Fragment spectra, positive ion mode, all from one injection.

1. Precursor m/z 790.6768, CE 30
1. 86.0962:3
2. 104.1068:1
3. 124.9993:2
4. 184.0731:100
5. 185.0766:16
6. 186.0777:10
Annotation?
Best ion formula, uncertain: C44H93N3O6P+. Another ion of the same compound would help confirm this. (p = 0.51) The spectrum may be mixed. tR 1000 s.
Fragment ions: 184.0731 = C5H15NO4P+

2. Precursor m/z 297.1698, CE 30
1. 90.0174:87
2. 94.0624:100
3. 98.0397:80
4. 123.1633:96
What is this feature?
Best ion formula, uncertain: C16H25O5+. Another ion of the same compound would help confirm this. Much of the strong signal is not assigned to this ion. The spectrum may be mixed. tR 985 s.

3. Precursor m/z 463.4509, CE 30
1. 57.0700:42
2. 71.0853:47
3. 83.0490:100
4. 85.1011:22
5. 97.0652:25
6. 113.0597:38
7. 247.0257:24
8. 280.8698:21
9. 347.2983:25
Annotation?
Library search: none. Ranked ion formulas (unconfirmed): C31H59O2+ (score 0.64, explains 64%). Assuming C31H59O2+: main product ions: 113.0597 C6H9O2+, 97.0652 C6H9O+, 85.1011 C6H13+, 83.0490 C5H7O+, 71.0853 C5H11+, 57.0700 C4H9+. The spectrum may be mixed. tR 995 s.

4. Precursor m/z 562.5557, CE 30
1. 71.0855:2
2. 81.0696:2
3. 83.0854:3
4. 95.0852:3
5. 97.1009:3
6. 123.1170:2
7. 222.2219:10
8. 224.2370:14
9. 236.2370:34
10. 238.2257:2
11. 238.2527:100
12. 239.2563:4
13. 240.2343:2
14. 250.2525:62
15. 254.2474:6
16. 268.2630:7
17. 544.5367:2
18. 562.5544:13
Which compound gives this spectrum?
Ion C37H72NO2+, likely [M+H-H2O]+ of C37H73NO3; structure open. Likely class: Sphingolipids. (p = 0.91). tR 993 s.
Fragment ions: 222.2219 = C15H28N+ | 224.2370 = C15H30N+ | 236.2370 = C16H30N+ | 238.2527 = C16H32N+ | 250.2525 = C17H32N+ | 254.2474 = C16H32NO+ | 268.2630 = C17H34NO+ | 562.5544 = C37H72NO2+ (precursor)

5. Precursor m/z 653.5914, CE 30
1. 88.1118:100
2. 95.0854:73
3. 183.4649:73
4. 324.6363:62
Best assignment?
Best ion formula, uncertain: C40H78NO5+. What was isolated is the M+1 isotope of that ion. (p = 0.85). tR 999 s.

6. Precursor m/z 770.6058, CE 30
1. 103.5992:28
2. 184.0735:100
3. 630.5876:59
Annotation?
Probably PC O-36:3, C44H84NO7P, as [M+H]+. This scan alone may not settle the call. (p = 0.70). tR 1006 s.
Fragment ions: 184.0735 = C5H15NO4P+

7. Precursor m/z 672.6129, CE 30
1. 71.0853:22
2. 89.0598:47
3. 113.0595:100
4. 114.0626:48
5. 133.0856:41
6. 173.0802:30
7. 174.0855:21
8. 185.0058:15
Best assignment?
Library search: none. No formula scored well. Low-mass fragments fit 133.0856 C6H13O3+, 113.0595 C6H9O2+, 89.0598 C4H9O2+, 71.0853 C5H11+. Commonly read as 133.0856 (polyethylene glycol unit), 89.0598 (polyethylene glycol unit), though other structures fit. The spectrum may be mixed. tR 967 s.

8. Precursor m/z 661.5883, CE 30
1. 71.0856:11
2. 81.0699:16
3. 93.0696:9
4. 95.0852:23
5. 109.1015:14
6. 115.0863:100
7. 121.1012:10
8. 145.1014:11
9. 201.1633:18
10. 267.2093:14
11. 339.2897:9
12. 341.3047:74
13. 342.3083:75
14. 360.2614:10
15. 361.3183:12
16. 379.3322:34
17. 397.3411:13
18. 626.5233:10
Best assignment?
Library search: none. No formula scored well. Low-mass fragments fit 121.1012 C9H13+, 115.0863 C5H11N2O+, 95.0852 C7H11+, 93.0696 C7H9+, 81.0699 C6H9+, 71.0856 C5H11+. The spectrum may be mixed. tR 976 s.

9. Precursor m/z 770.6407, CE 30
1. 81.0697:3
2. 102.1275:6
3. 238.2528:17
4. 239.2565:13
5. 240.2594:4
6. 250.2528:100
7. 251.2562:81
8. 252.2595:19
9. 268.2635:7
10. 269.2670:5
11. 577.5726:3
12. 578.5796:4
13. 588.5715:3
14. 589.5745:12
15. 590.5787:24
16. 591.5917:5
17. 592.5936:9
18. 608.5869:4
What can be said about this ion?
Probably HexCer 39:2;O2, C45H85NO8, as [M+H]+. What was isolated is the M+2 isotope of that ion. (p = 0.77) The spectrum may be mixed. tR 967 s.

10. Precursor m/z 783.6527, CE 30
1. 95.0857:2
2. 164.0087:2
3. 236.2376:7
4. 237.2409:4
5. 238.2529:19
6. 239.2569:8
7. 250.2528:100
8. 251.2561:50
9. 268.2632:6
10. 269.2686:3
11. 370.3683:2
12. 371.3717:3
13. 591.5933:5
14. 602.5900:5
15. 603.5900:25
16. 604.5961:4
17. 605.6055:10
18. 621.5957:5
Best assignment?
[M+H]+ of HexCer 40:2;O2, C46H87NO8. What was isolated is the M+1 isotope of that ion. (p = 0.91). tR 1009 s.

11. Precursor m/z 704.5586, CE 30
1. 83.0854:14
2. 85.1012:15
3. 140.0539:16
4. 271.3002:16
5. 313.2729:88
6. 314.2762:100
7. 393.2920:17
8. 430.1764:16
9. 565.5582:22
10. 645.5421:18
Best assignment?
Best ion formula, uncertain: C39H79NO7P+. tR 996 s.

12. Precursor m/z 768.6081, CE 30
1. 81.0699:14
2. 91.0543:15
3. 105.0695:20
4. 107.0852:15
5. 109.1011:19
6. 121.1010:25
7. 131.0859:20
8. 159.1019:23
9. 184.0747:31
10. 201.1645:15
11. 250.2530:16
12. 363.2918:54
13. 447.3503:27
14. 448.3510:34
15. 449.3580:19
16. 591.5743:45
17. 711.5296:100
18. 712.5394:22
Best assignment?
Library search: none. No formula scored well. Low-mass fragments fit 121.1010 C9H13+, 109.1011 C8H13+, 107.0852 C8H11+, 105.0695 C8H9+, 91.0543 C7H7+, 81.0699 C6H9+. Commonly read as 91.0543 (benzyl or tropylium), though other structures fit. tR 1004 s.

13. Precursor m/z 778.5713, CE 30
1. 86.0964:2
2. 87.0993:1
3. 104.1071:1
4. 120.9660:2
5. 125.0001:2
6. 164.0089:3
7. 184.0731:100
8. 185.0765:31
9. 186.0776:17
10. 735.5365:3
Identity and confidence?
Best ion formula, uncertain: C43H82NNaO7P+. Another ion of the same compound would help confirm this. (p = 0.89) The spectrum may be mixed. tR 992 s.

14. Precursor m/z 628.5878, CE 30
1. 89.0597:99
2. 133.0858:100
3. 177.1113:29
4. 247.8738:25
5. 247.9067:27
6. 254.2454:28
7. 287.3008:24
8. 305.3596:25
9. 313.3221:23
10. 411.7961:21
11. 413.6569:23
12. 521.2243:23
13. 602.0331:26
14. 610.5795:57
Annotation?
Best ion formula, uncertain: C38H78NO5+. This scan alone may not settle the call. The spectrum may be mixed. tR 975 s.

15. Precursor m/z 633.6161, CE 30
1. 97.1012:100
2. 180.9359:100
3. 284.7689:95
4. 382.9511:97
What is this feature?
Likely inorganic or metal-containing ion. (p = 0.65). tR 980 s.

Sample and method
Organism or sample type: Caenorhabditis elegans
Instrument: Thermo Orbitrap ID-X Tribrid
Study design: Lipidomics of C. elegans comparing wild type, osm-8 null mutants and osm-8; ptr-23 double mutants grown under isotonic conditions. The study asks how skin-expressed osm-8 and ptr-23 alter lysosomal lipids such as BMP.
Method: positive mode lipidomics, C18
Genotype: wild type
Time: day 1 adult
Medium: NGM plates with OP50, 51 mM NaCl
Material: whole worms (day 1 adults)
Dataset: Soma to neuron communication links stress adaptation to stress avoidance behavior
